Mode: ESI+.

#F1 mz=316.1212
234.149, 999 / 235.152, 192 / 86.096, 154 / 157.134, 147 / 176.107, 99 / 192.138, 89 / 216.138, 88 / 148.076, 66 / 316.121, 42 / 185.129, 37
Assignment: Tentative composition C14H22NO5S+. Retention time: 131 s.
Annotated peaks: 316.121 C14H22NO5S+ precursor | 234.149 C14H20NO2+ (H2O3S lost) | 216.138 C14H18NO+ (H4O4S lost) | 192.138 C12H18NO+ (C2H4O4S lost) | 176.107 C11H14NO+ (C3H8O4S lost) | 148.076 C9H10NO+ (C5H12O4S lost) | 86.096 C5H12N+

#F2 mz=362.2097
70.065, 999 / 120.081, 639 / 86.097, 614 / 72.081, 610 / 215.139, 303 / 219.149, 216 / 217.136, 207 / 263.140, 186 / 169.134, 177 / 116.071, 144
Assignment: Ion C19H28N3O4+, likely [M+H]+ of C19H27N3O4; structure open. Retention time: 137 s.
Ranked candidates for C19H27N3O4 [M+H]+: 9% Pro-Phe-Val, CC(C)C(NC(=O)C(Cc1ccccc1)NC(=O)C1CCCN1)C(=O)O | 3% Phe-Pro-Val, CC(C)C(NC(=O)C1CCCN1C(=O)C(N)Cc1ccccc1)C(=O)O | 88% none of these
Annotated peaks: 263.140 C14H19N2O3+ (C5H9NO lost) | 219.149 C13H19N2O+ (C6H9NO3 lost) | 215.139 C10H19N2O3+ (C9H9NO lost) | 169.134 C9H17N2O+ (C10H11NO3 lost) | 120.081 C8H10N+ | 116.071 C5H10NO2+ | 86.097 C5H12N+ | 72.081 C4H10N+ | 70.065 C4H8N+

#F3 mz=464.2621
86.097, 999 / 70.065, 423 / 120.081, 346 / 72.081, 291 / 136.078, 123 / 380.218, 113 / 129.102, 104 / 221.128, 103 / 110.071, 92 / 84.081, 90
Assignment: Small ions: 120.081 C8H10N+, 86.097 C5H12N+, 84.081 C5H10N+, 72.081 C4H10N+, 70.065 C4H8N+. Commonly read as 120.081 (phenylalanine immonium), 86.097 (leucine or isoleucine immonium), 70.065 (proline immonium), though other structures fit. No formula scored well. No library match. Retention time: 140 s.

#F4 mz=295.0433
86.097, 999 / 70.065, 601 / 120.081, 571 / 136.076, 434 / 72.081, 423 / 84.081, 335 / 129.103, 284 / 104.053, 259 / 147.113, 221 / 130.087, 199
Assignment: Tentative composition C12H8N4NaO4+. This ion alone may not settle the call. Much of the strong signal is not assigned to this ion. Retention time: 127 s.

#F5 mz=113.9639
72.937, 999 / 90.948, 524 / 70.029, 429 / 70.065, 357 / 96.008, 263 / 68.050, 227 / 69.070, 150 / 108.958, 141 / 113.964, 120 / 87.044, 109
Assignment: Reads as iron adduct ion (FeC2H4NO+). Retention time: 133 s.

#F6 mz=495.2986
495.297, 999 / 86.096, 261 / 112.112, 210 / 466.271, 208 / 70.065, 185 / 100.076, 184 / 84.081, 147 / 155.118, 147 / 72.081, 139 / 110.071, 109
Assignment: Ion C28H39N4O4+, likely [M+H]+ of C28H38N4O4; structure open. Retention time: 134 s.
Ranked candidates for C28H38N4O4 [M+H]+: 17% O=C1CC2NCCCNCCCCN(CCCN1)C(=O)CCc1ccc(O)c(c1)Oc1ccc2cc1 (in silico) | 83% none of these
Annotated peaks: 495.297 C28H39N4O4+ precursor | 466.271 C27H36N3O4+ (CH3N lost) | 155.118 C8H15N2O+ | 112.112 C7H14N+ | 110.071 C5H8N3+ | 100.076 C5H10NO+ | 86.096 C5H12N+ | 84.081 C5H10N+ | 72.081 C4H10N+ | 70.065 C4H8N+

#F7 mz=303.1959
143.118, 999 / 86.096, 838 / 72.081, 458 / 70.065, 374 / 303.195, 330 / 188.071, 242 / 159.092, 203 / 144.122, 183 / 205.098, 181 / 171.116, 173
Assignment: Small ions: 86.096 C5H12N+, 72.081 C4H10N+, 70.065 C4H8N+. Commonly read as 86.096 (leucine or isoleucine immonium), 70.065 (proline immonium), though other structures fit. No formula scored well. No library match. Retention time: 127 s.

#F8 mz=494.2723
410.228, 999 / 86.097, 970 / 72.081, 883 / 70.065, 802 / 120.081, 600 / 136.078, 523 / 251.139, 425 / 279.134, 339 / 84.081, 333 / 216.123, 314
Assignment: Small ions: 120.081 C8H10N+, 86.097 C5H12N+, 84.081 C5H10N+, 72.081 C4H10N+, 70.065 C4H8N+. Commonly read as 120.081 (phenylalanine immonium), 86.097 (leucine or isoleucine immonium), 84.081 (lysine or pipecolate immonium), though other structures fit. No formula scored well. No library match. Retention time: 121 s.

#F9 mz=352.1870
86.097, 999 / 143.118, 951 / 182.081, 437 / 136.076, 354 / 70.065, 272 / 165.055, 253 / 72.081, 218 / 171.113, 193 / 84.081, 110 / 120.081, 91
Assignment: [M+H]+ of C17H25N3O5; a weak lead is Gly-Ile-Tyr, CCC(C)C(NC(=O)CN)C(=O)NC(Cc1ccc(O)cc1)C(=O)O or something close to it. Retention time: 114 s.
Ranked candidates for C17H25N3O5 [M+H]+: 7% Gly-Leu-Tyr, CC(C)CC(NC(=O)CN)C(=O)NC(Cc1ccc(O)cc1)C(=O)O | 6% Gly-Ile-Tyr, CCC(C)C(NC(=O)CN)C(=O)NC(Cc1ccc(O)cc1)C(=O)O | 6% Ile-Gly-Tyr, CCC(C)C(N)C(=O)NCC(=O)NC(Cc1ccc(O)cc1)C(=O)O | 5% Leu-Gly-Tyr, CC(C)CC(N)C(=O)NCC(=O)NC(Cc1ccc(O)cc1)C(=O)O | 76% none of these
Annotated peaks: 182.081 C9H12NO3+ (C8H14N2O2 lost) | 171.113 C8H15N2O2+ (C9H11NO3 lost) | 165.055 C9H9O3+ (C8H17N3O2 lost) | 143.118 C7H15N2O+ | 136.076 C8H10NO+ | 120.081 C8H10N+ | 86.097 C5H12N+ | 84.081 C5H10N+ | 72.081 C4H10N+ | 70.065 C4H8N+

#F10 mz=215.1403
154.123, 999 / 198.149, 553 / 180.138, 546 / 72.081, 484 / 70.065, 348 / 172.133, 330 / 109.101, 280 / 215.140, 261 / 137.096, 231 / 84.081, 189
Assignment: Tentatively Dethiobiotin, CC1NC(=O)NC1CCCCCC(=O)O (C10H18N2O3, [M+H]+). A better scan would help confirm this. Retention time: 134 s.
Ranked candidates for C10H18N2O3 [M+H]+: 60% Dethiobiotin, CC1NC(=O)NC1CCCCCC(=O)O | 40% none of these
Annotated peaks: 215.140 C10H19N2O3+ precursor | 172.133 C9H18NO2+ (HNCO lost) | 154.123 C9H16NO+ (CH3NO2 lost) | 137.096 C9H13O+ (CH6N2O2 lost) | 109.101 C8H13+ (C2H6N2O3 lost) | 84.081 C5H10N+ (C5H9NO3 lost) | 72.081 C4H10N+ (C6H9NO3 lost) | 70.065 C4H8N+ (C6H11NO3 lost)

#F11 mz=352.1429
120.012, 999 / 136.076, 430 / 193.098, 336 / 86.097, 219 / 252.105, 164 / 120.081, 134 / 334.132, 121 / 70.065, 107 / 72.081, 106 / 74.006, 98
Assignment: Tentative composition C14H26NO7S+. Retention time: 125 s.
Annotated peaks: 334.132 C14H24NO6S+ (H2O lost) | 252.105 C13H18NO2S+ (CH8O5 lost) | 136.076 C8H10NO+ | 120.081 C8H10N+ | 120.012 C3H6NO2S+ | 86.097 C5H12N+ | 74.006 C2H4NS+ | 72.081 C4H10N+ | 70.065 C4H8N+

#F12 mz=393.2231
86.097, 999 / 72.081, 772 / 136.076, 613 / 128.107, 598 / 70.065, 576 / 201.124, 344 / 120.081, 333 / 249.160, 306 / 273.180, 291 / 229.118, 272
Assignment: Small ions: 120.081 C8H10N+, 86.097 C5H12N+, 72.081 C4H10N+, 70.065 C4H8N+. Commonly read as 120.081 (phenylalanine immonium), 86.097 (leucine or isoleucine immonium), 70.065 (proline immonium), though other structures fit. Ranked ion formulas (unconfirmed): C17H33N2O8+ (94% of fragment height). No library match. Retention time: 133 s.

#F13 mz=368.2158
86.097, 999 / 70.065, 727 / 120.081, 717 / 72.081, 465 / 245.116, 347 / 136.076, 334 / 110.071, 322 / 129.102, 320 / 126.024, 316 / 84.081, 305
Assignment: [M+Na]+ of C16H31N3O5; a weak lead is Thr-Leu-Ile, CCC(C)C(NC(=O)C(CC(C)C)NC(=O)C(N)C(C)O)C(=O)O or something close to it. This ion alone may not settle the call. Retention time: 140 s.
Annotated peaks: 136.076 C8H10NO+ | 129.102 C6H13N2O+ | 120.081 C8H10N+ | 110.071 C5H8N3+ | 86.097 C5H12N+ | 84.081 C5H10N+ | 72.081 C4H10N+ | 70.065 C4H8N+

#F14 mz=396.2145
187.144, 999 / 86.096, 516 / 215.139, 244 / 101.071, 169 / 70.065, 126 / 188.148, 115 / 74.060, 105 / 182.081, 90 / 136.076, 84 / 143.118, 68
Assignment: Ion C19H30N3O6+, likely [M+H]+ of C19H29N3O6; structure open. Class: Polypeptides. Retention time: 113 s.
Ranked candidates for C19H29N3O6 [M+H]+: 5% Leu-Thr-Tyr, CC(C)CC(N)C(=O)NC(C(=O)NC(Cc1ccc(O)cc1)C(=O)O)C(C)O | 3% Thr-Ile-Tyr, CCC(C)C(NC(=O)C(N)C(C)O)C(=O)NC(Cc1ccc(O)cc1)C(=O)O | 3% Ile-Thr-Tyr, CCC(C)C(N)C(=O)NC(C(=O)NC(Cc1ccc(O)cc1)C(=O)O)C(C)O | 89% none of these
Annotated peaks: 215.139 C10H19N2O3+ (C9H11NO3 lost) | 187.144 C9H19N2O2+ | 182.081 C9H12NO3+ | 143.118 C7H15N2O+ | 136.076 C8H10NO+ | 101.071 C4H9N2O+ | 86.096 C5H12N+ | 74.060 C3H8NO+ | 70.065 C4H8N+

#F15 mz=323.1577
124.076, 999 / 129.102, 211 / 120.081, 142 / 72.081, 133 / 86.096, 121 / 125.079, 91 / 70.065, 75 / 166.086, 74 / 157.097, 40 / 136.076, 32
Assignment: Tentative composition C16H23N2O5+. A better scan would help confirm this. Retention time: 128 s.
Annotated peaks: 166.086 C9H12NO2+ (C7H11NO3 lost) | 129.102 C6H13N2O+ (C10H10O4 lost) | 124.076 C7H10NO+ (C9H13NO4 lost) | 120.081 C8H10N+ | 86.096 C5H12N+ | 72.081 C4H10N+ | 70.065 C4H8N+

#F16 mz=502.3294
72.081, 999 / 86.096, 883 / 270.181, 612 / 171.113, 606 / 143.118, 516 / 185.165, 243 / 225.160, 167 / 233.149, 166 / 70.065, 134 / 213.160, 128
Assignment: Small ions: 86.096 C5H12N+, 72.081 C4H10N+, 70.065 C4H8N+. Commonly read as 86.096 (leucine or isoleucine immonium), though other structures fit. No formula scored well. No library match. Retention time: 139 s.

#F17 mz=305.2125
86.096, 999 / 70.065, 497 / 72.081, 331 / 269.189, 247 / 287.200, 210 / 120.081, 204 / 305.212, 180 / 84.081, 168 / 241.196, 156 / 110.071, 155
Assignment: Losses from the precursor: CH2O2 + H2O to 241.196. Small ions: 86.096 C5H12N+, 84.081 C5H10N+, 72.081 C4H10N+, 70.065 C4H8N+. Commonly read as 86.096 (leucine or isoleucine immonium), 84.081 (lysine or pipecolate immonium), 70.065 (proline immonium), though other structures fit. No formula scored well. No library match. Retention time: 140 s.

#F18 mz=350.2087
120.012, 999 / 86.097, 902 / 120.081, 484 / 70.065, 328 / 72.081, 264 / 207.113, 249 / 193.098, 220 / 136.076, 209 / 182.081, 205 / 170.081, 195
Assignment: Ion formula C18H28N3O4+; adduct and structure open. Retention time: 121 s.
Annotated peaks: 207.113 C11H15N2O2+ (C7H13NO2 lost) | 193.098 C10H13N2O2+ (C8H15NO2 lost) | 182.081 C9H12NO3+ (C9H16N2O lost) | 170.081 C8H12NO3+ (C10H16N2O lost) | 136.076 C8H10NO+ | 120.081 C8H10N+ | 86.097 C5H12N+ | 72.081 C4H10N+ | 70.065 C4H8N+

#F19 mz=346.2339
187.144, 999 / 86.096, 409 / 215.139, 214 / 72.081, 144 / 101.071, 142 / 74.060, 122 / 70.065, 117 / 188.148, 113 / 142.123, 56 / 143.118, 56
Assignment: [M+H]+ of C16H31N3O5; a weak lead is Thr-Leu-Ile, CCC(C)C(NC(=O)C(CC(C)C)NC(=O)C(N)C(C)O)C(=O)O or something close to it. Class: Polypeptides. Retention time: 126 s.
Ranked candidates for C16H31N3O5 [M+H]+: 13% Thr-Ile-Ile, CCC(C)C(NC(=O)C(NC(=O)C(N)C(C)O)C(C)CC)C(=O)O | 7% Thr-Ile-Leu, CCC(C)C(NC(=O)C(N)C(C)O)C(=O)NC(CC(C)C)C(=O)O | 5% Thr-Leu-Ile, CCC(C)C(NC(=O)C(CC(C)C)NC(=O)C(N)C(C)O)C(=O)O | 75% none of these
Annotated peaks: 215.139 C10H19N2O3+ (C6H13NO2 lost) | 187.144 C9H19N2O2+ (C7H13NO3 lost) | 143.118 C7H15N2O+ | 142.123 C8H16NO+ | 101.071 C4H9N2O+ | 86.096 C5H12N+ | 74.060 C3H8NO+ | 72.081 C4H10N+ | 70.065 C4H8N+

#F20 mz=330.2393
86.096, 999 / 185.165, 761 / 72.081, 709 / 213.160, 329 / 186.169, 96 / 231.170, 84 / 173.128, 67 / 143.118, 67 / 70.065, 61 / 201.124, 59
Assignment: Ion C16H32N3O4+, likely [M+H]+ of C16H31N3O4; structure open. Class: Polypeptides. Retention time: 123 s.
Ranked candidates for C16H31N3O4 [M+H]+: 11% Leu-Val-Val, CC(C)CC(N)C(=O)NC(C(=O)NC(C(=O)O)C(C)C)C(C)C | 5% Ile-Val-Val, CCC(C)C(N)C(=O)NC(C(=O)NC(C(=O)O)C(C)C)C(C)C | 5% Val-Ile-Val, CCC(C)C(NC(=O)C(N)C(C)C)C(=O)NC(C(=O)O)C(C)C | 3% Val-Leu-Val, CC(C)CC(NC(=O)C(N)C(C)C)C(=O)NC(C(=O)O)C(C)C | 76% none of these
Annotated peaks: 231.170 C11H23N2O3+ (C5H9NO lost) | 213.160 C11H21N2O2+ (C5H11NO2 lost) | 201.124 C9H17N2O3+ (C7H15NO lost) | 185.165 C10H21N2O+ (C6H11NO3 lost) | 173.128 C8H17N2O2+ (C8H15NO2 lost) | 143.118 C7H15N2O+ (C9H17NO3 lost) | 86.096 C5H12N+ | 72.081 C4H10N+ | 70.065 C4H8N+

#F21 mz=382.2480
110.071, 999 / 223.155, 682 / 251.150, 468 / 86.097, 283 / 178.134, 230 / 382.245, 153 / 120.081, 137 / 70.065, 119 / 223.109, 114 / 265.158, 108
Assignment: [M+H]+ of C18H31N5O4; a weak lead is CCC(C)C(NC(=O)C(Cc1cnc[nH]1)NC(=O)C(N)CC(C)C)C(=O)O or something close to it. Class: Polypeptides. Retention time: 124 s.
Annotated peaks: 382.245 C18H32N5O4+ precursor | 251.150 C12H19N4O2+ (C6H13NO2 lost) | 223.155 C11H19N4O+ (C7H13NO3 lost) | 223.109 C11H15N2O3+ (C7H17N3O lost) | 178.134 C10H16N3+ | 120.081 C8H10N+ | 110.071 C5H8N3+ | 86.097 C5H12N+ | 70.065 C4H8N+

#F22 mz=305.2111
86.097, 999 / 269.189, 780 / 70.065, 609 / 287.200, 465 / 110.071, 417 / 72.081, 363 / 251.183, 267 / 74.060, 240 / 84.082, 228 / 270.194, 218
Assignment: Losses from the precursor: H2O to 287.200, 2 H2O to 269.189. Small ions: 86.097 C5H12N+, 84.082 C5H10N+, 74.060 C3H8NO+, 72.081 C4H10N+, 70.065 C4H8N+. Commonly read as 86.097 (leucine or isoleucine immonium), 84.082 (lysine or pipecolate immonium), 70.065 (proline immonium), though other structures fit. No formula scored well. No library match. Retention time: 115 s.

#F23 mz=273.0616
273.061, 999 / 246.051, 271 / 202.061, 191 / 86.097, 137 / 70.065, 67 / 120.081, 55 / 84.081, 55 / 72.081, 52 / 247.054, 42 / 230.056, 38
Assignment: Ion C12H9N4O4+, likely [M+H]+ of C12H8N4O4; structure open. Class: Pteridines and derivatives. Retention time: 118 s.
Ranked candidates for C12H8N4O4 [M+H]+: 10% 5-methyl-[1,3]benzodioxolo[5,6-g]pteridine-7,9-dione, Cn1c2nc(=O)[nH]c(=O)c-2nc2cc3c(cc21)OCO3 | 8% 7-methyl-2,4-dioxo-1H-benzo[g]pteridine-8-carboxylic acid, Cc1cc2nc3c(=O)[nH]c(=O)[nH]c3nc2cc1C(=O)O | 7% 8-methyl-2,4-dioxo-1H-benzo[g]pteridine-7-carboxylic acid, Cc1cc2nc3[nH]c(=O)[nH]c(=O)c3nc2cc1C(=O)O | 75% none of these
Annotated peaks: 273.061 C12H9N4O4+ precursor | 246.051 C11H8N3O4+ (HCN lost) | 230.056 C11H8N3O3+ (HNCO lost) | 202.061 C10H8N3O2+ (C2HNO2 lost)

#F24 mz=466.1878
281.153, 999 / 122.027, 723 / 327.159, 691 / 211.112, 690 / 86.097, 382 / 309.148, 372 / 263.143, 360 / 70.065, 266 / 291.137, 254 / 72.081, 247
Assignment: Small ions: 86.097 C5H12N+, 72.081 C4H10N+, 70.065 C4H8N+. Commonly read as 86.097 (leucine or isoleucine immonium), 70.065 (proline immonium), though other structures fit. No formula scored well. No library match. Retention time: 128 s.

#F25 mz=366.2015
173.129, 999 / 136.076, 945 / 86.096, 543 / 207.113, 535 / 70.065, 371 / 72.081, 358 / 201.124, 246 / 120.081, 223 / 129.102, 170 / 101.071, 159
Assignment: [M+H]+ of C18H27N3O5; a weak lead is Thr-Val-Phe, CC(C)C(NC(=O)C(N)C(C)O)C(=O)NC(Cc1ccccc1)C(=O)O or something close to it. Class: Polypeptides. Retention time: 125 s.
Ranked candidates for C18H27N3O5 [M+H]+: 58% Thr-Val-Phe, CC(C)C(NC(=O)C(N)C(C)O)C(=O)NC(Cc1ccccc1)C(=O)O | 3% Val-Thr-Phe, CC(C)C(N)C(=O)NC(C(=O)NC(Cc1ccccc1)C(=O)O)C(C)O | 39% none of these
Annotated peaks: 207.113 C11H15N2O2+ (C7H13NO3 lost) | 201.124 C9H17N2O3+ (C9H11NO2 lost) | 173.129 C8H17N2O2+ (C10H11NO3 lost) | 136.076 C8H10NO+ | 129.102 C6H13N2O+ | 120.081 C8H10N+ | 101.071 C4H9N2O+ | 86.096 C5H12N+ | 72.081 C4H10N+ | 70.065 C4H8N+

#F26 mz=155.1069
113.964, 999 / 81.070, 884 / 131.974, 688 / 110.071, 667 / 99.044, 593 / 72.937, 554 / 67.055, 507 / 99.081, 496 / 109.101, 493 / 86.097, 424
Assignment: Losses from the precursor: CH2O2 to 109.101, C4H8 to 99.044. Small ions: 109.101 C8H13+, 86.097 C5H12N+, 81.070 C6H9+, 67.055 C5H7+. Commonly read as 86.097 (leucine or isoleucine immonium), though other structures fit. No formula scored well. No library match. Retention time: 114 s.

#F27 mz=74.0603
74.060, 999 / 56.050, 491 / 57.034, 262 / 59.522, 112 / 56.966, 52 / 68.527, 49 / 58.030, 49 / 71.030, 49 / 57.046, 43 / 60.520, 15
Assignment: Ion C3H8NO+, likely [M+H]+ of C3H7NO; structure open. Retention time: 127 s.
Ranked candidates for C3H7NO [M+H]+: 27% Aminoacetone, CC(=O)CN | 4% Propanamide, CCC(N)=O | 3% 3-Aminopropanal, NCCC=O | 66% none of these
Annotated peaks: 74.060 C3H8NO+ precursor | 58.030 C2H4NO+ (CH4 lost) | 57.034 C3H5O+ (NH3 lost) | 56.050 C3H6N+ (H2O lost)

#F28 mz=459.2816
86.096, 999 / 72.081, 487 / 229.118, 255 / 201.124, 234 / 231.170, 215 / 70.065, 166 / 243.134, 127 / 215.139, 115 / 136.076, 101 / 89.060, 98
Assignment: Tentative composition C21H39N4O7+. Retention time: 137 s.
Annotated peaks: 243.134 C11H19N2O4+ | 231.170 C11H23N2O3+ | 229.118 C10H17N2O4+ | 215.139 C10H19N2O3+ | 201.124 C9H17N2O3+ | 136.076 C8H10NO+ | 89.060 C4H9O2+ | 86.096 C5H12N+ | 72.081 C4H10N+ | 70.065 C4H8N+

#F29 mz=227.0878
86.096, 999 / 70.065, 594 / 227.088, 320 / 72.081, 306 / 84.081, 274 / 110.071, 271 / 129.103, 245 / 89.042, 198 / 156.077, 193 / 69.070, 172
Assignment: Small ions: 69.070 C5H9+. No formula scored well. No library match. Retention time: 114 s.

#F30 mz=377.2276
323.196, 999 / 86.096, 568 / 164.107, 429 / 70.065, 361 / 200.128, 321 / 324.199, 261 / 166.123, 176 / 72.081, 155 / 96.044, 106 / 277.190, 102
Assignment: Ion C17H33N2O7+, likely [M+H]+ of C17H32N2O7; structure open. Retention time: 116 s.
Annotated peaks: 323.196 C17H27N2O4+ (3 H2O lost) | 277.190 C16H25N2O2+ (CH8O5 lost) | 200.128 C10H18NO3+ (C7H15NO4 lost) | 166.123 C10H16NO+ | 164.107 C10H14NO+ | 96.044 C5H6NO+ | 86.096 C5H12N+ | 72.081 C4H10N+ | 70.065 C4H8N+

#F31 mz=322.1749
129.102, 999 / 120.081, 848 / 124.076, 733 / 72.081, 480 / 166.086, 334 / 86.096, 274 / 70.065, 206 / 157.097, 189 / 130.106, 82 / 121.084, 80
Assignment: Ion C16H24N3O4+, likely [M+H]+ of C16H23N3O4; structure open. A better scan would help confirm this. Retention time: 130 s.
Annotated peaks: 166.086 C9H12NO2+ (C7H12N2O2 lost) | 157.097 C7H13N2O2+ (C9H11NO2 lost) | 129.102 C6H13N2O+ (C10H11NO3 lost) | 124.076 C7H10NO+ (C9H14N2O3 lost) | 120.081 C8H10N+ | 86.096 C5H12N+ | 72.081 C4H10N+ | 70.065 C4H8N+

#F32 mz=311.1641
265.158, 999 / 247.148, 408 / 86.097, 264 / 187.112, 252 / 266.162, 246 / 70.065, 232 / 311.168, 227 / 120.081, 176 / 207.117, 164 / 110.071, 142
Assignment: Losses from the precursor: CH2O2 to 265.158, CH2O2 + H2O to 247.148. Small ions: 120.081 C8H10N+, 86.097 C5H12N+, 70.065 C4H8N+. Commonly read as 120.081 (phenylalanine immonium), 86.097 (leucine or isoleucine immonium), 70.065 (proline immonium), though other structures fit. No formula scored well. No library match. Retention time: 117 s.

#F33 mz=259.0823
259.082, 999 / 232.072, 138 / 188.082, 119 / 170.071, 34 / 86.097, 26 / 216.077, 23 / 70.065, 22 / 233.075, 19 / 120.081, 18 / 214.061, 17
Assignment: Ion C12H11N4O3+, likely [M+H]+ of C12H10N4O3; structure open. Class: Pteridines and derivatives. Retention time: 120 s.
Ranked candidates for C12H10N4O3 [M+H]+: 17% 11-hydroxylumichrome, Cc1cc2nc3[nH]c(=O)[nH]c(=O)c3nc2cc1CO | 4% 8-methoxy-7-methyl-1H-benzo[g]pteridine-2,4-dione, COc1cc2nc3[nH]c(=O)[nH]c(=O)c3nc2cc1C | 3% 8-(hydroxymethyl)-7-methyl-1H-benzo[g]pteridine-2,4-dione, Cc1cc2nc3c(=O)[nH]c(=O)nc-3[nH]c2cc1CO (in silico) | 76% none of these
Annotated peaks: 259.082 C12H11N4O3+ precursor | 232.072 C11H10N3O3+ (HCN lost) | 216.077 C11H10N3O2+ (HNCO lost) | 214.061 C11H8N3O2+ (CH3NO lost) | 188.082 C10H10N3O+ (C2HNO2 lost) | 170.071 C10H8N3+ (C2H3NO3 lost)

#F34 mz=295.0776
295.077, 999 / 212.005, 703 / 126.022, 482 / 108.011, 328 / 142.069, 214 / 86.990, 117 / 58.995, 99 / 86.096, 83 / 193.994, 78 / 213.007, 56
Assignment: Ion C10H19N2O4S2+, likely [M+H]+ of C10H18N2O4S2; structure open. Class: Carboxylic acids and derivatives. Retention time: 122 s.
Ranked candidates for C10H18N2O4S2 [M+H]+: 48% CCC(C)C1=NC(C(=O)NCCS(=O)(=O)O)CS1 | 52% none of these
Annotated peaks: 295.077 C10H19N2O4S2+ precursor | 212.005 C5H10NO4S2+ (C5H9N lost) | 193.994 C5H8NO3S2+ (C5H11NO lost) | 142.069 C7H12NS+ (C3H7NO4S lost) | 126.022 C2H8NO3S+ (C8H11NOS lost) | 108.011 C2H6NO2S+ (C8H13NO2S lost) | 86.990 C3H3OS+ | 86.096 C5H12N+ | 58.995 C2H3S+

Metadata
Organism: Mus musculus
Mass spectrometer: Q-Exactive
Preparation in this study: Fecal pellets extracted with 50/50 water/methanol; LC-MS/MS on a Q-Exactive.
Sample metadata: treatment: intermittent hypoxia (IHH); extract: 50/50 water/methanol; genotype: LDLR knockout; dose: 8 weeks; latitude and longitude as deposited: 32.84 N, 117.26 W; time: collection 14; setting: In chamber; cage: 2; medium: high-fat diet; material: feces
Study: Mouse Fecal Metabolites
